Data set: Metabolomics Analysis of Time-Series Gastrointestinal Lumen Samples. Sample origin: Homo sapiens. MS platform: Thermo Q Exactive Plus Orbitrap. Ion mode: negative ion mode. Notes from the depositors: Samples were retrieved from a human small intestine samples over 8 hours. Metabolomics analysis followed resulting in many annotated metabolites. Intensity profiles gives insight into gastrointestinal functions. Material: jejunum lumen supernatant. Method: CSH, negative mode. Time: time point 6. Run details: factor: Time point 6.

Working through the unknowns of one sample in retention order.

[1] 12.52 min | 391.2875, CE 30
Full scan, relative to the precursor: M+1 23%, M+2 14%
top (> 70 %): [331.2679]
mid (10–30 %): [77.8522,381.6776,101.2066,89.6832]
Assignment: Ion formula probably C21H43O4S-. This scan alone may not settle the call.

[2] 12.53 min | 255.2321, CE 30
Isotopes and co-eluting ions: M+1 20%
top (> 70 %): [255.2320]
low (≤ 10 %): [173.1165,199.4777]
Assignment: Ion formula probably C16H31O2-. This scan alone may not settle the call.

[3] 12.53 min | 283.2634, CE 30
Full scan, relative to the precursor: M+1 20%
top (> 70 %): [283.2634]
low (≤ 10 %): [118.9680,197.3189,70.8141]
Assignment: Composition C18H35O2-; not identified further. This scan alone may not settle the call.

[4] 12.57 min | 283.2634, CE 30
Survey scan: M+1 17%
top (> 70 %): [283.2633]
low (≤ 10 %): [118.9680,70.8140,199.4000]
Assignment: Composition C18H35O2-; not identified further. This scan alone may not settle the call.

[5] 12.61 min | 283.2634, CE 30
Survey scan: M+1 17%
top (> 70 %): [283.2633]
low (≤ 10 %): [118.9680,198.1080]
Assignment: Composition C18H35O2-; not identified further. This scan alone may not settle the call.

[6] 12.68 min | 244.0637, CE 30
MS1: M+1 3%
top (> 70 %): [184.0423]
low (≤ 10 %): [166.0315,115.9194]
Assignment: Precursor loses C2H4O2 to 184.0423. Formula candidates: C10H14NO4S-, score 0.82. If right, neutral C10H15NO4S, [M-H]-. Under C10H14NO4S-: peaks explained: 184.0423 C8H10NO2S-, 166.0315 C8H8NOS-.

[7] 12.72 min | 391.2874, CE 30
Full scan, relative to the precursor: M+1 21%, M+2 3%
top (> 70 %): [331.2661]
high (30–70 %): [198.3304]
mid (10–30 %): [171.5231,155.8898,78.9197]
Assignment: Ion formula probably C21H43O4S-. This scan alone may not settle the call. (p = 0.75).
Peak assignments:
  331.2661 = C19H39O2S- (C2H4O2 lost)
Possible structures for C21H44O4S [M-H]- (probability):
  3-octadecylsulfonylpropane-1,2-diol, CCCCCCCCCCCCCCCCCCS(=O)(=O)CC(O)CO: 0.14
  not listed: 0.86

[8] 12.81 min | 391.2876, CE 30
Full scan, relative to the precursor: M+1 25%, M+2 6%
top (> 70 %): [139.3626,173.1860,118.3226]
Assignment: Ion formula probably C21H43O4S-. This scan alone may not settle the call. Some main peaks are unassigned, so the spectrum may be mixed.

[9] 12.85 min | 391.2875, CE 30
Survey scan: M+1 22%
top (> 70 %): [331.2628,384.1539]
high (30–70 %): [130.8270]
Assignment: Ion formula probably C21H43O4S-. This scan alone may not settle the call. Some main peaks are unassigned, so the spectrum may be mixed.

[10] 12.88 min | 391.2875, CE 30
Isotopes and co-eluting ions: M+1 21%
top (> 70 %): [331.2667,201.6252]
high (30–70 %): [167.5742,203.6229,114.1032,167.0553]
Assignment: Ion formula probably C21H43O4S-. This scan alone may not settle the call. Some main peaks are unassigned, so the spectrum may be mixed.
